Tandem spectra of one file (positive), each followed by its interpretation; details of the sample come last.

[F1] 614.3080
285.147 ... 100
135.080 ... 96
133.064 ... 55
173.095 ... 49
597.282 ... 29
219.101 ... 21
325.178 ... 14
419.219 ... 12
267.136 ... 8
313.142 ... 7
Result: Mass differences fit NH3 to 597.282. Fragment formulas: 285.147 C18H21O3+, 173.095 C12H13O+, 135.080 C9H11O+, 133.064 C9H9O+. [M+NH4]+ of C37H40O7; a weak lead is CC(C)(c1ccc(OCC(O)COc2ccc(Cc3ccc(OCC4CO4)cc3)cc2)cc1)c1ccc(OCC2CO2)cc1 or something close to it. Retention 881 s.

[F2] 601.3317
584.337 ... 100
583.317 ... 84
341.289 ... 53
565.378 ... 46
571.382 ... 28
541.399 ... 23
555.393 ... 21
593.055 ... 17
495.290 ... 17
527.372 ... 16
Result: The ion is C27H54O12P+. A better scan would help confirm this. Retention 883 s.

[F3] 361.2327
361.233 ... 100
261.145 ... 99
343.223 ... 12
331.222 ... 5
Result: Mass differences fit H2O to 343.223. Best ion formula, uncertain: C20H34NaO4+. This ion alone may not settle the call. Retention 883 s.

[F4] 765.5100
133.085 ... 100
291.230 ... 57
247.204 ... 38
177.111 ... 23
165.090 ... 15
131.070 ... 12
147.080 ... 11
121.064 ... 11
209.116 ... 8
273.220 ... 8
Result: Fragment formulas: 291.230 C19H31O2+, 247.204 C17H27O+, 177.111 C8H17O4+, 165.090 C10H13O2+, 133.085 C6H13O3+, 131.070 C6H11O3+. Best ion formula, uncertain: C38H73N2O13+. Retention 885 s.

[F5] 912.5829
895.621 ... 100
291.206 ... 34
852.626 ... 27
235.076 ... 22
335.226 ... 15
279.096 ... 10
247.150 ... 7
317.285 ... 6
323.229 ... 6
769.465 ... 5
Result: Best ion formula, uncertain: C45H86NO17+. A better scan would help confirm this. Some main peaks are unassigned, so the spectrum may be mixed. Retention 886 s.

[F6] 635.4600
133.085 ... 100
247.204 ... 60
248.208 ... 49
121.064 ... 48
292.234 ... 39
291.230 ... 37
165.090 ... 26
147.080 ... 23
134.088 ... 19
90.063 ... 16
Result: Small ions: 133.085 C6H13O3+, 121.064 C8H9O+. Candidate ion formulas, none certain: C36H63N2O7+ (91% of fragment height). Retention 887 s.

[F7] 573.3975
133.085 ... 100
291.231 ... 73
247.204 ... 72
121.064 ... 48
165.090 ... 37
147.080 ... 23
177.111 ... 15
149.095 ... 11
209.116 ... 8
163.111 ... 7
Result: Main product ions: 291.231 C19H31O2+, 247.204 C17H27O+, 121.064 C8H9O+. [M+H]+ of C31H56O9; best candidate, uncertain: CCCCCCCCCc1ccc(OCCOCCOCCOCCOCCOCCOCCOCCO)cc1. Likely class: Phenol ethers. Retention 887 s.
Chance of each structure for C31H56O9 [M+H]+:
  CCCCCCCCCc1ccc(OCCOCCOCCOCCOCCOCCOCCOCCO)cc1, p=54%
  CCCCCCC(C)(C)c1ccc(OCCOCCOCCOCCOCCOCCOCCOCCO)cc1, p=3%
  CCC(C)CCC(CC)c1ccc(OCCOCCOCCOCCOCCOCCOCCOCCO)cc1, p=3%
  other, p=40%

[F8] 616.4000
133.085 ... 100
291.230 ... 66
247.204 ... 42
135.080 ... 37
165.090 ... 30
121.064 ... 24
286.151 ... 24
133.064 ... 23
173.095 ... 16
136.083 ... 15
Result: Small ions: 135.080 C9H11O+, 133.085 C6H13O3+, 121.064 C8H9O+. Retention 889 s.

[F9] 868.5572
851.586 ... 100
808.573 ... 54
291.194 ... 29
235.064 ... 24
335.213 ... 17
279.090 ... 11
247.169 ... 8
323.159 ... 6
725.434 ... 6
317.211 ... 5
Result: The ion is C43H82NO16+. A better scan would help confirm this. Retention 891 s.

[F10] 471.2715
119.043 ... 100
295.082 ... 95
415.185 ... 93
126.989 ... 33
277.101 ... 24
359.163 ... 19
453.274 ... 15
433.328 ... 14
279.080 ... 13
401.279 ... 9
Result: Best ion formula, uncertain: C28H39O6+. A better scan would help confirm this. Some main peaks are unassigned, so the spectrum may be mixed. Retention 893 s.

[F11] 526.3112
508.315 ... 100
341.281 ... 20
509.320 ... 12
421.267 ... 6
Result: The ion is C24H49NO9P+. A better scan would help confirm this. Some main peaks are unassigned, so the spectrum may be mixed. Retention 894 s.

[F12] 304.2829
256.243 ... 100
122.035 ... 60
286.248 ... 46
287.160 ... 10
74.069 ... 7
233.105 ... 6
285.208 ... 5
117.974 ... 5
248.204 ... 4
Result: Best ion formula, uncertain: C17H38NO3+. A better scan would help confirm this. Retention 897 s.

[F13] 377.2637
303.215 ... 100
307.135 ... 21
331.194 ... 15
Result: Best ion formula, uncertain: C21H38NaO4+. A better scan would help confirm this. Some main peaks are unassigned, so the spectrum may be mixed. Retention 898 s.

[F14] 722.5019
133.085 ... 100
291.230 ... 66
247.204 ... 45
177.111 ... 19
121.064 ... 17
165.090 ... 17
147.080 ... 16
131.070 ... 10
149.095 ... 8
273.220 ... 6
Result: Fragment formulas: 291.230 C19H31O2+, 247.204 C17H27O+, 177.111 C8H17O4+, 133.085 C6H13O3+. [M+NH4]+ of C37H68O12; a weak lead is CCCCCCCCCc1ccc(OCCOCCOCCOCCOCCOCCOCCOCCOCCOCCOCCO)cc1 or something close to it. Likely class: Phenol ethers. Retention 901 s.
Chance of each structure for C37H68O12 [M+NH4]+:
  CCCCCCCCCc1ccc(OCCOCCOCCOCCOCCOCCOCCOCCOCCOCCOCCO)cc1, p=39%
  CCCCCCC(C)(C)c1ccc(OCCOCCOCCOCCOCCOCCOCCOCCOCCOCCOCCO)cc1, p=5%
  CCC(C)CCC(CC)c1ccc(OCCOCCOCCOCCOCCOCCOCCOCCOCCOCCOCCO)cc1, p=5%
  CCCCCC(C)(CC)c1ccc(OCCOCCOCCOCCOCCOCCOCCOCCOCCOCCOCCO)cc1, p=4%
  other, p=47%

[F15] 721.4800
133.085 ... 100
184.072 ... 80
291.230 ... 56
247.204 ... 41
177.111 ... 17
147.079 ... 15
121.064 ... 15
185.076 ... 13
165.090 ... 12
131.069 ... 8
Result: Small ions: 133.085 C6H13O3+. Retention 902 s.

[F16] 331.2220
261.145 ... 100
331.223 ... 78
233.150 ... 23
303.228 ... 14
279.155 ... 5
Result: Mass differences fit CO to 303.228. Candidate ion formulas, none certain: C19H32NaO3+ (90% of fragment height). Retention 909 s.

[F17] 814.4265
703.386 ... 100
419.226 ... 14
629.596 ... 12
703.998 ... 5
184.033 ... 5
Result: The ion is C51H60NO8+. Likely class: Benzene and substituted derivatives. A better scan would help confirm this. Retention 915 s.

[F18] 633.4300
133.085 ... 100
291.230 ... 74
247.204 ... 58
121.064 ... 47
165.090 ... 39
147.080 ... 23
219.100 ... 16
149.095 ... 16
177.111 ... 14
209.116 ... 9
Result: Assigned ions: 291.230 C19H31O2+, 247.204 C17H27O+, 133.085 C6H13O3+. Best ion formula, uncertain: C32H61N2O10+. Retention 928 s.
Chance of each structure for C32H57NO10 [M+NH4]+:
  CCCCCCCCCc1ccc(OCCOCCOCCOCCOCCOCCOCCOCCOC(N)=O)cc1 (in silico), p=18%
  other, p=82%

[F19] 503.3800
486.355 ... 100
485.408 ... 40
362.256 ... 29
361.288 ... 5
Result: Mass differences fit NH3 to 486.355. Best ion formula, uncertain: C30H51N2O4+. A better scan would help confirm this. Retention 929 s.

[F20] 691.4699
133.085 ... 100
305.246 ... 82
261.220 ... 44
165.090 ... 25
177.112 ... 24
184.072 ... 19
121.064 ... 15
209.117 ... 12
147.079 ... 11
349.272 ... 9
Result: Small ions: 133.085 C6H13O3+. Retention 930 s.

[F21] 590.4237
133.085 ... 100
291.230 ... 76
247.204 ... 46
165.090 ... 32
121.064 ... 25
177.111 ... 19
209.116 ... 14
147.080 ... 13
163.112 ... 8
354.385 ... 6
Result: Peaks explained: 291.230 C19H31O2+, 247.204 C17H27O+, 165.090 C10H13O2+, 121.064 C8H9O+. [M+NH4]+ of C31H56O9; a weak lead is CCCCCCCCCc1ccc(OCCOCCOCCOCCOCCOCCOCCOCCO)cc1 or something close to it. Retention 937 s.
Chance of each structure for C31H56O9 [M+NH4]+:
  CCCCCCCCCc1ccc(OCCOCCOCCOCCOCCOCCOCCOCCO)cc1, p=29%
  CCC(C)CCC(CC)c1ccc(OCCOCCOCCOCCOCCOCCOCCOCCO)cc1, p=4%
  CCCCCCC(C)(C)c1ccc(OCCOCCOCCOCCOCCOCCOCCOCCO)cc1, p=4%
  CCCCC(CCCC)c1ccc(OCCOCCOCCOCCOCCOCCOCCOCCO)cc1, p=3%
  other, p=60%

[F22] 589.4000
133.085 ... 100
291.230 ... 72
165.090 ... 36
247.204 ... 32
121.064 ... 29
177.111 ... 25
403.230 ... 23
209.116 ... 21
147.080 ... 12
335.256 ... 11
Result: Main product ions: 291.230 C19H31O2+, 247.204 C17H27O+, 165.090 C10H13O2+, 133.085 C6H13O3+. C30H57N2O9+; most likely C30H53NO9 as [M+NH4]+. No structure assigned. Retention 941 s.
Chance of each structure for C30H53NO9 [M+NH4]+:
  CCCCCCCCCc1ccc(OCCOCCOCCOCCOCCOCCOCCOC(N)=O)cc1 (in silico), p=11%
  other, p=89%

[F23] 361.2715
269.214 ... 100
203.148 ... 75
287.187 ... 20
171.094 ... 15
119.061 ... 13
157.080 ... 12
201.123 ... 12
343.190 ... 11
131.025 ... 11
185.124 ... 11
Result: Best ion formula, uncertain: C23H37O3+. Some main peaks are unassigned, so the spectrum may be mixed. Retention 944 s.

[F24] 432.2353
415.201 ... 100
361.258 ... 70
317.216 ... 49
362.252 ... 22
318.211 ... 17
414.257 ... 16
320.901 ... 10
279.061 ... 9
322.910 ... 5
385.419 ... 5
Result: Best ion formula, uncertain: C24H34NO6+. A better scan would help confirm this. Retention 945 s.

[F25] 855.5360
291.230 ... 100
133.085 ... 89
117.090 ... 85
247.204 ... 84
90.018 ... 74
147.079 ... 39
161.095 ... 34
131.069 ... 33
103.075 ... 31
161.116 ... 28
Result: Small ions: 133.085 C6H13O3+, 117.090 C6H13O2+, 103.075 C5H11O2+. Retention 948 s.

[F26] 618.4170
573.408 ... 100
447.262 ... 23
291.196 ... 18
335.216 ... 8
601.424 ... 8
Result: The ion is C32H60NO10+. A better scan would help confirm this. Some main peaks are unassigned, so the spectrum may be mixed. Retention 950 s.

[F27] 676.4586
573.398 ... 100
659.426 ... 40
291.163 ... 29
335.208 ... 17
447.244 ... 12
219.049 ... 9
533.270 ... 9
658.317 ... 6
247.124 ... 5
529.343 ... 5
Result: [M+NH4]+ of C35H62O11; a weak lead is CCCCCCCCCc1ccc(OCCOCCOCCOCCOCCOCCOCCOCCOCCOCC=O)cc1 or something close to it. A better scan would help confirm this. Retention 951 s.
Chance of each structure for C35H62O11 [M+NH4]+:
  CCCCCCCCCc1ccc(OCCOCCOCCOCCOCCOCCOCCOCCOCCC(=O)OC)cc1, p=30%
  CCCCCCCCCc1ccc(OCCOCCOCCOCCOCCOCCOCCOCCOCCOC(C)=O)cc1, p=15%
  CCCCCCCCCc1ccc(OCCOCCOCCOCCOCCOCCOCCOCCOCCOCC=O)cc1, p=4%
  other, p=51%

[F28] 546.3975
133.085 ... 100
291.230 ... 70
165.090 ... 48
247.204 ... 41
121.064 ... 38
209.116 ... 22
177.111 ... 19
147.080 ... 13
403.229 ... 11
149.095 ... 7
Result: Fragment formulas: 291.230 C19H31O2+, 247.204 C17H27O+, 209.116 C12H17O3+, 165.090 C10H13O2+, 147.080 C10H11O+, 121.064 C8H9O+. [M+NH4]+ of C29H52O8; a weak lead is CCCCCCCCCc1ccc(OCCOCCOCCOCCOCCOCCOCCO)cc1 or something close to it. Retention 952 s.
Chance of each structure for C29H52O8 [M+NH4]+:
  CCCCCCCCCc1ccc(OCCOCCOCCOCCOCCOCCOCCO)cc1, p=17%
  CCCCCCC(C)(C)c1ccc(OCCOCCOCCOCCOCCOCCOCCO)cc1, p=17%
  other, p=66%

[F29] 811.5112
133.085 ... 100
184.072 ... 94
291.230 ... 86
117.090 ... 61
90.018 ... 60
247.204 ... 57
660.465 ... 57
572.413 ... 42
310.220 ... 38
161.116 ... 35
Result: Small ions: 161.116 C8H17O3+, 133.085 C6H13O3+, 117.090 C6H13O2+. Retention 955 s.

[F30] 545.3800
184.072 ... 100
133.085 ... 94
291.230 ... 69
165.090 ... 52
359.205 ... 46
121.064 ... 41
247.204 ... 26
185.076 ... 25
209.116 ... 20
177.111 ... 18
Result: Small ions: 133.085 C6H13O3+. Retention 956 s.

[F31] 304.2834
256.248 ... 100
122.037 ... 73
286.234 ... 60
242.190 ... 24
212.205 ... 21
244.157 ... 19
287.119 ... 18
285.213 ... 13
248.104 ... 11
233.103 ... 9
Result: The ion is C17H38NO3+. A better scan would help confirm this. Some main peaks are unassigned, so the spectrum may be mixed. Retention 959 s.

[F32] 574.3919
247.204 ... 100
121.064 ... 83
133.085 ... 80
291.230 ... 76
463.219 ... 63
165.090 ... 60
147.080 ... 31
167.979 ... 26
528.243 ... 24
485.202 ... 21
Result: Peaks explained: 247.204 C17H27O+, 121.064 C8H9O+. [M+NH4]+ of C30H52O9; best candidate, uncertain: CCCCCCCCCc1ccc(OCCOCCOCCOCCOCCOCCOCCC(=O)O)cc1. Retention 965 s.
Chance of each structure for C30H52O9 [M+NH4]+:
  CCCCCCCCCc1ccc(OCCOCCOCCOCCOCCOCCOCCC(=O)O)cc1, p=56%
  CCCCCCCCCc1ccc(OCCOCCOCCOCCOCCOCCOCC(=O)OC)cc1, p=4%
  other, p=40%

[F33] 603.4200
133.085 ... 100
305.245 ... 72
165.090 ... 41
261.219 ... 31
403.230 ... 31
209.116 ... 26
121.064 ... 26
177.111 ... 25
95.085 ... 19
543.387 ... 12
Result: Small ions: 133.085 C6H13O3+, 121.064 C8H9O+, 95.085 C7H11+. Candidate ion formulas, none certain: C34H60NaO7+ (90% of fragment height). Retention 968 s.

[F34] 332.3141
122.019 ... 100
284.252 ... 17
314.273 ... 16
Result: The ion is C19H42NO3+. A better scan would help confirm this. Some main peaks are unassigned, so the spectrum may be mixed. Retention 969 s.

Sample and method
Source: Homo sapiens
Mass spectrometer: LTQ Orbitrap Velos
Preparation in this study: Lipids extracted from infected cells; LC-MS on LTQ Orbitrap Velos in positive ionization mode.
Material: cells
Strain: 2B4
Dose: MOI 5
Treatment: icSARS-CoV infection
Time: 36 h post-infection
Method: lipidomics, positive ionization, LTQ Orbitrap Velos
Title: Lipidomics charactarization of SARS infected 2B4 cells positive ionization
Tags: proteomics
